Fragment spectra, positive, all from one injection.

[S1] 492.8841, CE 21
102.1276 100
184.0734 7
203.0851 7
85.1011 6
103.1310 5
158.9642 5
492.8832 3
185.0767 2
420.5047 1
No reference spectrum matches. No formula scored well. The spectrum may be mixed. Eluted at 4.6 min.

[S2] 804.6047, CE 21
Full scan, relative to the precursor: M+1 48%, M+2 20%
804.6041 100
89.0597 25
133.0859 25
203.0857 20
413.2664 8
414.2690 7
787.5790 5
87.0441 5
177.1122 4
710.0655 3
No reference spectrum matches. No formula scored well. Precursor loses NH3 to 787.5790. Eluted at 4.8 min.

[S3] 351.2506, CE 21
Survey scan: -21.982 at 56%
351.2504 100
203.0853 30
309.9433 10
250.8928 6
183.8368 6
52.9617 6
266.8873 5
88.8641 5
Ion formula probably C19H36NaO4+. This ion alone may not settle the call. Eluted at 4.8 min.

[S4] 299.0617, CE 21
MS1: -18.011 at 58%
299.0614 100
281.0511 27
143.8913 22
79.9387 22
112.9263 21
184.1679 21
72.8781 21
Likely inorganic or metal-containing ion. (p = 0.65). Eluted at 4.6 min.

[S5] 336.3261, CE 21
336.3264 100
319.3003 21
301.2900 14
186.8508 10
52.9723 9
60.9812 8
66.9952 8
Ion formula probably C22H42NO+. Eluted at 4.6 min.

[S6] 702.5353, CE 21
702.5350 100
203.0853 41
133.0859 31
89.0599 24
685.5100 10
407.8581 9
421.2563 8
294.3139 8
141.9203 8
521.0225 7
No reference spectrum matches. No formula scored well. Precursor loses NH3 to 685.5100. Eluted at 4.7 min.

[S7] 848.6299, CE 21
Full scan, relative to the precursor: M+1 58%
848.6287 100 precursor
133.0857 23 C6H13O3+
89.0596 22 C4H9O2+
177.1118 7 C8H17O4+
117.0912 5 C6H13O2+
625.1488 5
202.2357 5
734.1357 4
581.4783 4
Ion C42H90NO15+, likely [M+NH4]+ of C42H86O15; structure open. (p = 0.75). Eluted at 4.8 min.
Candidates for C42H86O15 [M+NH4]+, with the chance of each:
  CCCCCCCCCCCCCCOCCOCCOCCOCCOCCOCCOCCOCCOCCOCCOCCOCCOCCOCCO, p=47%
  not listed, p=53%

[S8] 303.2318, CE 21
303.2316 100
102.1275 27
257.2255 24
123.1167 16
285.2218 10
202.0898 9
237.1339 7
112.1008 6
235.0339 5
Ion formula C20H31O2+; adduct and structure open. Eluted at 4.7 min.

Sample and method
Organism: Homo sapiens; human cytomegalovirus
Instrument: Thermo Orbitrap Exploris 240
Sample: treatment: HCMV infection with vehicle (water); material: cultured primary fibroblast cells; time: 72 hours post infection; strain: primary human foreskin fibroblasts (HFF); method: positive mode, reversed phase C18; chromatography: Reversed phase; Phenomenex Kinetex C18 (100 x 2.1mm,2.6um)
Data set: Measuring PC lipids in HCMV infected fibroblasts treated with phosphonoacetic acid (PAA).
